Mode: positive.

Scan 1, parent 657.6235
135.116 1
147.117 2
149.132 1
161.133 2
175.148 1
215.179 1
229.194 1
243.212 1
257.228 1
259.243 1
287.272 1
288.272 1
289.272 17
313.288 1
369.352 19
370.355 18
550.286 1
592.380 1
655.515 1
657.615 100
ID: Low-mass fragments fit 161.133 C12H17+, 147.117 C11H15+. Eluted at 662 s.

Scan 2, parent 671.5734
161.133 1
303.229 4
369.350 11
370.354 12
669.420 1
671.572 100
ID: A weak lead: CE 18:2, C45H76O2, [M+Na]+. Confidence 0.54. Eluted at 674 s.
Annotated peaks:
m/z 161.133 C12H17+
m/z 303.229 C18H32NaO2+
m/z 671.572 C45H76NaO2+ (precursor)

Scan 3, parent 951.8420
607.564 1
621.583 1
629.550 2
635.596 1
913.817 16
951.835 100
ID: Tentative composition C62H111O6+. Confidence 0.53. Eluted at 676 s.
Annotated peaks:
m/z 607.564 C39H75O4+
m/z 629.550 C41H73O4+
m/z 635.596 C41H79O4+
m/z 913.817 C59H109O6+ (C3H2 lost)
m/z 951.835 C62H111O6+ (precursor)

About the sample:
Study design: Pregnant sheep were exposed to three doses of bisphenol A (BPA) during gestation, and plasma lipid profiles were compared with untreated controls. The aim is to test whether gestational BPA exposure alters circulating free fatty acids and causes dyslipidemia.
Sample metadata: run type: pooled QC
Project: Metabolomics Workbench ST000686 - GNPS - Lipodomics and Gestational bisphenol A (BPA) exposure
Accession: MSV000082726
